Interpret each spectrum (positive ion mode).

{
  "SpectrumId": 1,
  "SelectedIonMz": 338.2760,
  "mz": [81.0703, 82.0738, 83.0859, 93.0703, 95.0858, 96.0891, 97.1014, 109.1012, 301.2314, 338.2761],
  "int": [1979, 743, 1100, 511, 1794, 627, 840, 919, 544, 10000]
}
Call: Tentatively the lipid MG 18:2 (C21H38O4, [M+H-H2O]+). The selected precursor is its M+1 isotope peak. Confidence 0.54. tR 437 s. Energy setting: 25.

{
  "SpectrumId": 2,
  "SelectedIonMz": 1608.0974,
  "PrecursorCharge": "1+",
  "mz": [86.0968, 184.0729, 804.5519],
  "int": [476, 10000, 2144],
  "ion": ["C5H12N+", "C5H15NO4P+", ""]
}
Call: Likely the lipid PC 38:7 (C46H78NO8P, [2M+H]+). This ion alone may not settle the call. Confidence 0.89. tR 437 s. Energy setting: 25.

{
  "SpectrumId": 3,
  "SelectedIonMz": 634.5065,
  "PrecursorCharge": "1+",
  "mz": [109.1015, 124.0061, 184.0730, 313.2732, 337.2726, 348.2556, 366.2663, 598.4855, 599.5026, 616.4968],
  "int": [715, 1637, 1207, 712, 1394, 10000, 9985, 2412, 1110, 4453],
  "ion": ["C8H13+", "C2H6NO3S+", "C9H12O4+•", "C19H37O3+", "", "C21H34NO3+", "", "C35H68NO4S+ (2 H2O lost)", "", "C35H70NO5S+ (H2O lost)"]
}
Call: Ion formula probably C35H72NO6S+. Likely class: Fatty Acyls. Confidence 0.58. tR 438 s. Energy setting: 25.

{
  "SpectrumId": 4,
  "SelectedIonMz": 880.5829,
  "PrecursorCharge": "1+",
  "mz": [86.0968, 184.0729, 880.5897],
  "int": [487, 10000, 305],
  "ion": ["C5H12N+", "C5H15NO4P+", "precursor"]
}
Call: Ion formula probably C52H83NO8P+. Confidence 0.74. tR 439 s. Energy setting: 25.

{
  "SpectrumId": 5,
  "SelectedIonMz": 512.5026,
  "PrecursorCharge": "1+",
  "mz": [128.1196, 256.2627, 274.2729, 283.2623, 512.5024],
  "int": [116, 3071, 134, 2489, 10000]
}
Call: The ion is C32H66NO3+. A better scan would help confirm this. tR 440 s. Energy setting: 25.

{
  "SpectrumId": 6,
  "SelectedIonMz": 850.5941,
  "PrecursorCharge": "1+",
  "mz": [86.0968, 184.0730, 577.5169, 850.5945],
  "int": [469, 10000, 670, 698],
  "ion": ["C5H12N+", "C5H15NO4P+", "", "precursor"]
}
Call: Likely formula C48H84NO9P ([M+H]+, ion C48H85NO9P+). Likely class: Glycerophospholipids. Confidence 0.89. tR 440 s. Energy setting: 25.

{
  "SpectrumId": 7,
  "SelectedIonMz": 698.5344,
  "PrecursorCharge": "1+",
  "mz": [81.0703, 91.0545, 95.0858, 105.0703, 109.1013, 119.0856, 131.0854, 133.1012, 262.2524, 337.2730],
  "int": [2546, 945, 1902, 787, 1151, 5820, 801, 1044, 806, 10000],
  "ion": ["C6H9+", "C7H7+", "C7H11+", "C8H9+", "C8H13+", "C9H11+", "C10H11+", "C10H13+", "C18H32N+", "C21H37O3+"]
}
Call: Ion formula probably C43H72NO6+. tR 440 s. Energy setting: 25.

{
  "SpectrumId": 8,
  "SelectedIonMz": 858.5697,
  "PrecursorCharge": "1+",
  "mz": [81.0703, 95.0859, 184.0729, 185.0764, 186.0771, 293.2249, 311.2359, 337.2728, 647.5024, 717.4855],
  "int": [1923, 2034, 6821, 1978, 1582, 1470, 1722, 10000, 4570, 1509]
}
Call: By mass alone: 95.0859 C7H11+, 81.0703 C6H9+. tR 441 s. Energy setting: 25.

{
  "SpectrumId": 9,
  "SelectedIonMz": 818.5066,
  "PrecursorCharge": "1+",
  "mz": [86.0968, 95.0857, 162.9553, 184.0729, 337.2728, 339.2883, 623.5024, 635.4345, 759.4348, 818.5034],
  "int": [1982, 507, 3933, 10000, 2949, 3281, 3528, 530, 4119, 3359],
  "ion": ["C5H12N+", "C7H11+", "C2H5KO4P+", "", "", "", "", "", "C41H69KO8P+ (C3H9N lost)", "precursor"]
}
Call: Likely the lipid PC 36:5 (C44H78NO8P, [M+K]+). This ion alone may not settle the call. Confidence 0.87. tR 441 s. Energy setting: 25.

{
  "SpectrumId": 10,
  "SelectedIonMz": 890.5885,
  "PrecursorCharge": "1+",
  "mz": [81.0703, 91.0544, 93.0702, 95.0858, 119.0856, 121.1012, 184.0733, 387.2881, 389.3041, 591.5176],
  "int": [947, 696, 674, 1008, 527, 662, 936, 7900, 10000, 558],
  "ion": ["C6H9+", "C7H7+", "C7H9+", "C7H11+", "C9H11+", "C9H13+", "C5H15NO4P+", "", "C25H41O3+", ""]
}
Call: Ion formula probably C50H85NO10P+. Likely class: Glycerophospholipids. Confidence 0.86. tR 442 s. Energy setting: 25.

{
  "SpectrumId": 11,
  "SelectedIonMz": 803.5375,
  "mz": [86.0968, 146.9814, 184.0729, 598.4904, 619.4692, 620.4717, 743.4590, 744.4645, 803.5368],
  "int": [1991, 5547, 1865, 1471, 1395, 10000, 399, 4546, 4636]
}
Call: Lipid PC 36:5 (C44H78NO8P, [M+Na]+); chains and positions are not fixed. The selected precursor is its M+1 isotope peak. Confidence 0.92. tR 443 s. Energy setting: 25.

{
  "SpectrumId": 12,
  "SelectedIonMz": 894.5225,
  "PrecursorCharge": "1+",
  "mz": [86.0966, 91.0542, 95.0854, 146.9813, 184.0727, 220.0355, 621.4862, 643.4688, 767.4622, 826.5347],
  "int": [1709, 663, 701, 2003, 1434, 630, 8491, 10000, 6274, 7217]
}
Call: By mass alone: 95.0854 C7H11+, 91.0542 C7H7+, 86.0966 C5H12N+. tR 445 s. Energy setting: 25.

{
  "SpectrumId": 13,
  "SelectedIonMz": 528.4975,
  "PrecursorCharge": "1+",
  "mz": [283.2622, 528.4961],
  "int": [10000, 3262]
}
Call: Ion formula probably C32H66NO4+. A better scan would help confirm this. tR 447 s. Energy setting: 25.

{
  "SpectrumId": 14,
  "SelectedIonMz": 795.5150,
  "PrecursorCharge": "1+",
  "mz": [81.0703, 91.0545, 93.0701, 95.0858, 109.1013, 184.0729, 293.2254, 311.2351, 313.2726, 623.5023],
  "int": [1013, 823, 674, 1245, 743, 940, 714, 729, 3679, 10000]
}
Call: Ion formula probably C44H76O10P+. tR 448 s. Energy setting: 25.

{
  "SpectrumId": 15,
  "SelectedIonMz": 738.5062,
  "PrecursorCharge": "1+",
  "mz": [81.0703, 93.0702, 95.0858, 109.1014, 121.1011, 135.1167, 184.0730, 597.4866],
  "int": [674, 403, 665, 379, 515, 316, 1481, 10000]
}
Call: The ion is C41H73NO8P+. tR 452 s. Energy setting: 25.

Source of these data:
Acquired on: Thermo Q Exactive Plus Orbitrap
Method: positive mode, reversed phase C18
Run type: pooled QC
Sample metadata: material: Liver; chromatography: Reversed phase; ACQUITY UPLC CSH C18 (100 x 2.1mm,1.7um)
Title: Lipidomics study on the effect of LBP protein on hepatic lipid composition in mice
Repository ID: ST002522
